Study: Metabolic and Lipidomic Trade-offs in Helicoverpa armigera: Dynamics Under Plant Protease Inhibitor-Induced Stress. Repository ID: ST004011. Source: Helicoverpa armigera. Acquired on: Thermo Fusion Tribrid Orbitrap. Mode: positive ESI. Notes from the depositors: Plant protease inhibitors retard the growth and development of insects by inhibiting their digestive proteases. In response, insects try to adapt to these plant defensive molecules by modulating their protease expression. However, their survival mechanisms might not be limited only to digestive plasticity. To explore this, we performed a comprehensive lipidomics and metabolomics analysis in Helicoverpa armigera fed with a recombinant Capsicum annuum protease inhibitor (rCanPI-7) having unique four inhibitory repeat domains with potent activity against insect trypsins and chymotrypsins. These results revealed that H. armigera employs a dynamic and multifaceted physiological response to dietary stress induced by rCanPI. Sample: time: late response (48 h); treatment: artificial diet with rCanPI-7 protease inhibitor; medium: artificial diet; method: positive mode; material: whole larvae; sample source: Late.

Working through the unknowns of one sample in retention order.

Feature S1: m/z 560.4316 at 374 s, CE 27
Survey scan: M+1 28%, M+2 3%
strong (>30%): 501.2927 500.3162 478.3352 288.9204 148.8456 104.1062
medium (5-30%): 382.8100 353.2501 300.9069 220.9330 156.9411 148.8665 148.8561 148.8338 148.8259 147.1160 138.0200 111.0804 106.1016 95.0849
Fragments with one fitting formula: 147.1160 C11H15+, 111.0804 C7H11O+, 104.1062 C5H14NO+, 95.0849 C7H11+. Often a marker: 104.1062 (choline); isomers are possible. Formula: undetermined. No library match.

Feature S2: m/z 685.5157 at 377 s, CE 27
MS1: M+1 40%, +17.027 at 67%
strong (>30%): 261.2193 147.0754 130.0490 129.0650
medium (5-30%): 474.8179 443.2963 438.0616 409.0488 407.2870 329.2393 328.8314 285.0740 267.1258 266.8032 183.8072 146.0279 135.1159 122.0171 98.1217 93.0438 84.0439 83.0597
Likely formula C41H68N2O6 ([M+H]+, ion C41H69N2O6+). Confidence 0.88.
Ranked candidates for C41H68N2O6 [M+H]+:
CCC=CCC=CCC=CCCCCCCCC(=O)OC(C)CCCC=CCC=CCCCCCCCC(=O)NC(CCC(N)=O)C(=O)O: 0.30
CCC=CCC=CCC=CCCCCCCCC(=O)OC(C=CCC=CCCCCC)CCCCCCC(=O)NC(CCC(N)=O)C(=O)O (in silico): 0.05
something else: 0.65

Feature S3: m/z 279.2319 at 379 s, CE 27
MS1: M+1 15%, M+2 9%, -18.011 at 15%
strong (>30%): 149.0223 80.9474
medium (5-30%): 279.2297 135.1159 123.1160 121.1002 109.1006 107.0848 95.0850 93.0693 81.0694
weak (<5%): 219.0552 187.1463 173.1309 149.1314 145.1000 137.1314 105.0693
Ion formula C18H31O2+; adduct and structure open. Much of the strong signal is not assigned to this ion.
